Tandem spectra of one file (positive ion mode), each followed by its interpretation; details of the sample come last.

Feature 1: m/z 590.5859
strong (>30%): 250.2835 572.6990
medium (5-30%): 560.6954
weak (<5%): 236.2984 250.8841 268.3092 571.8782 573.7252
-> Composition C39H76NO2+; not identified further. A better scan would help confirm this. Much of the strong signal is not assigned to this ion. Retention time: 63.4 min.

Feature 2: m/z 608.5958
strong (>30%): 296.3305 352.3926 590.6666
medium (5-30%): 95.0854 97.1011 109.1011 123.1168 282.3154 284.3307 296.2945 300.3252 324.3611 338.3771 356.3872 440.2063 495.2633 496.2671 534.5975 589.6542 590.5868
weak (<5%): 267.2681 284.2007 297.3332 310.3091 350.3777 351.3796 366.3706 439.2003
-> C39H78NO3+; most likely C39H77NO3 as [M+H]+. No structure assigned. Estimated probability 0.71. Retention time: 63.5 min.

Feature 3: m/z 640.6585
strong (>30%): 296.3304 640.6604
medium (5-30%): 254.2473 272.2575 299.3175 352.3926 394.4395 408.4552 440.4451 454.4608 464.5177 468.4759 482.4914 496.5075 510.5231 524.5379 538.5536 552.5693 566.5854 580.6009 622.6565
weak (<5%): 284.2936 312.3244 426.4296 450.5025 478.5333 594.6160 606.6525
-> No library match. Ranked ion formulas (unconfirmed): C41H86NO3+ 0.40. Neutral losses: C2H6O to 594.6160. Retention time: 63.5 min.

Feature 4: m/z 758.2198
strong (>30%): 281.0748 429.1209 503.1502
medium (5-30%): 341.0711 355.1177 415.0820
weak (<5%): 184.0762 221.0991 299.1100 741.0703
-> Likely siloxane background ion. A better scan would help confirm this. Estimated probability 0.93. Retention time: 63.5 min.

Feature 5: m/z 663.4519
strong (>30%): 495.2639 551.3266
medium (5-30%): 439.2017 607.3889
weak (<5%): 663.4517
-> Main product ions: 607.3889 C38H56O4P+, 551.3266 C34H48O4P+, 495.2639 C30H40O4P+. Likely Tris(2,4-di-tert-butylphenyl)phosphate, CC(C)(C)c1ccc(OP(=O)(Oc2ccc(C(C)(C)C)cc2C(C)(C)C)Oc2ccc(C(C)(C)C)cc2C(C)(C)C)c(C(C)(C)C)c1 or a close isomer (C42H63O4P, [M+H]+). Class: Organic phosphoric acids and derivatives. Estimated probability 0.75. Retention time: 63.5 min.
Possible structures for C42H63O4P [M+H]+ (probability): Tris(2,4-di-tert-butylphenyl)phosphate, CC(C)(C)c1ccc(OP(=O)(Oc2ccc(C(C)(C)C)cc2C(C)(C)C)Oc2ccc(C(C)(C)C)cc2C(C)(C)C)c(C(C)(C)C)c1, p=0.40; tris(3,5-ditert-butylphenyl) phosphate, CC(C)(C)c1cc(OP(=O)(Oc2cc(C(C)(C)C)cc(C(C)(C)C)c2)Oc2cc(C(C)(C)C)cc(C(C)(C)C)c2)cc(C(C)(C)C)c1, p=0.04; other, p=0.56

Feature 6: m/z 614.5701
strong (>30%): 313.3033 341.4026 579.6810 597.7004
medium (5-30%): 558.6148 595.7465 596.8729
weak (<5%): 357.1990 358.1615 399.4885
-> Tentative composition C37H76NO5+. A better scan would help confirm this. Much of the strong signal is not assigned to this ion. Retention time: 63.7 min.

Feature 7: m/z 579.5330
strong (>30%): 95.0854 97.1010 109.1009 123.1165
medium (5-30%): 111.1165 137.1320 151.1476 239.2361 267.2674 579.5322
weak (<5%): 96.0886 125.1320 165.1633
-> Main product ions: 109.1009 C8H13+, 97.1010 C7H13+, 95.0854 C7H11+. Tentative composition C37H71O4+. Retention time: 63.7 min.

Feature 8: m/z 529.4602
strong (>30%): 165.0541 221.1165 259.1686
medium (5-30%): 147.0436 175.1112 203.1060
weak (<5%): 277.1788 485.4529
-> Peaks explained: 259.1686 C17H23O2+, 221.1165 C13H17O3+, 165.0541 C9H9O3+. [M+H]+ of C35H60O3; a weak lead is CCCCCCCCCCCCCCCCCCOC(=O)C=Cc1cc(C(C)(C)C)c(O)c(C(C)(C)C)c1 or something close to it. Class: Fatty Acyls. Estimated probability 0.52. Retention time: 63.7 min.
Possible structures for C35H60O3 [M+H]+ (probability): CCCCCCCCCCCCCCCCCCOC(=O)C=Cc1cc(C(C)(C)C)c(O)c(C(C)(C)C)c1, p=0.40; other, p=0.60

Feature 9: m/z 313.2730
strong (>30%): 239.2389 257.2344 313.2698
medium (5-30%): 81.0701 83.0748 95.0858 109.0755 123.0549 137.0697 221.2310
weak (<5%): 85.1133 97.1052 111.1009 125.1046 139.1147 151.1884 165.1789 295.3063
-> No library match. No formula scored well. Small ions: 109.0755 C6H9N2+, 95.0858 C7H11+, 81.0701 C6H9+. Retention time: 63.8 min.

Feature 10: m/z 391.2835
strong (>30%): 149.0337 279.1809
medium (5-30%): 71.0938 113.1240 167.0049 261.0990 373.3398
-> Tentative composition C24H39O4+. A better scan would help confirm this. Much of the strong signal is not assigned to this ion. Retention time: 63.8 min.

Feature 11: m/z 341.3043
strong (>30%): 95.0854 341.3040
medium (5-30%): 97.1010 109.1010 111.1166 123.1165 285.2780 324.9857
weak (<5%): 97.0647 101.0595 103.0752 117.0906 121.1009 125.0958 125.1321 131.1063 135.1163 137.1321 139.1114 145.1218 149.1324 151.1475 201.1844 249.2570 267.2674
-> Assigned ions: 285.2780 C18H37O2+, 109.1010 C8H13+, 95.0854 C7H11+. Probably MG 18:0, C21H42O4, as [M+H-H2O]+. Estimated probability 0.82. Retention time: 63.8 min.

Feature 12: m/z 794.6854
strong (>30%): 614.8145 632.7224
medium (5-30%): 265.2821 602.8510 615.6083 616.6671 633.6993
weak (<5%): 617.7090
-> Tentative composition C48H92NO7+. Much of the strong signal is not assigned to this ion. Retention time: 63.8 min.

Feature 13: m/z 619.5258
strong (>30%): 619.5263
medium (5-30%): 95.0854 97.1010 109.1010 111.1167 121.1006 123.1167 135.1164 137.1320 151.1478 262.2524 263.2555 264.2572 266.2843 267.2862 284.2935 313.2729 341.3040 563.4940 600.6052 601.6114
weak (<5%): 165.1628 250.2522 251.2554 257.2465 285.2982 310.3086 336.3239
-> Main product ions: 313.2729 C19H37O3+, 95.0854 C7H11+. Tentative composition C37H72NaO5+. Retention time: 63.9 min.

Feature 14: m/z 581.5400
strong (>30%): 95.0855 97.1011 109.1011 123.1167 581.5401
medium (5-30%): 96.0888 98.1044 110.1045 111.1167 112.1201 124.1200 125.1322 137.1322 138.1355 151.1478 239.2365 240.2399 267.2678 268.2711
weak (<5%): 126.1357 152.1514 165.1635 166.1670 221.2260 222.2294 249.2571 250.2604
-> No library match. No formula scored well. Small ions: 151.1478 C11H19+, 137.1322 C10H17+, 125.1322 C9H17+, 123.1167 C9H15+, 111.1167 C8H15+, 109.1011 C8H13+, 97.1011 C7H13+, 95.0855 C7H11+. Retention time: 63.9 min.

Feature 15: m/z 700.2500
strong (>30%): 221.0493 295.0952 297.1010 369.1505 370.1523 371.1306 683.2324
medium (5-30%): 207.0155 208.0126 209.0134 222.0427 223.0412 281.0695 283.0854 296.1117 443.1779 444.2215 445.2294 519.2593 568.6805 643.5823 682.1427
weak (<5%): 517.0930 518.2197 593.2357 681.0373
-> Likely siloxane background ion. A better scan would help confirm this. Estimated probability 0.93. Retention time: 63.9 min.

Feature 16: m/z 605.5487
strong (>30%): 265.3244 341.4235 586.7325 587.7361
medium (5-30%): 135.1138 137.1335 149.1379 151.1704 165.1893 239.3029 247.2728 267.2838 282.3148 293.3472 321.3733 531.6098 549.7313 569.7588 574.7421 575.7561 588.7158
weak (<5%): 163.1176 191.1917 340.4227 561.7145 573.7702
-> Tentative composition C39H73O4+. Retention time: 64.0 min.

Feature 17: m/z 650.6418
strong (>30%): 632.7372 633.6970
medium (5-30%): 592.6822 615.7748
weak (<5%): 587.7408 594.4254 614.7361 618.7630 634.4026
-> Tentative composition C42H84NO3+. A better scan would help confirm this. Much of the strong signal is not assigned to this ion. Retention time: 64.0 min.

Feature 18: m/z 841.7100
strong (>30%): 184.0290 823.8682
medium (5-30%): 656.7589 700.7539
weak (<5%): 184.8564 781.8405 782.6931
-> C49H98N2O6P+; most likely C49H97N2O6P as [M+H]+. No structure assigned. A better scan would help confirm this. Estimated probability 0.76. Retention time: 64.1 min.

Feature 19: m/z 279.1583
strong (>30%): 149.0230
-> C16H23O4+; most likely C16H22O4 as [M+H]+. No structure assigned. Class: Benzene and substituted derivatives. A better scan would help confirm this. Estimated probability 0.73. Retention time: 64.5 min.
Possible structures for C16H22O4 [M+H]+ (probability): Diisobutyl phthalate, CC(C)COC(=O)c1ccccc1C(=O)OCC(C)C, p=0.22; Dibutyl phthalate, CCCCOC(=O)c1ccccc1C(=O)OCCCC, p=0.04; Octyl hydrogen phthalate, CCCCCCCCOC(=O)c1ccccc1C(=O)O, p=0.03; other, p=0.71

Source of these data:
Source: Homo sapiens
Acquired on: LTQ Orbitrap Velos
This injection: time: 24 h; method: lipidomics LC-MS/MS, HSST3 column, positive mode; material: primary lung fibroblasts; treatment: icMERS-CoV infection
Title: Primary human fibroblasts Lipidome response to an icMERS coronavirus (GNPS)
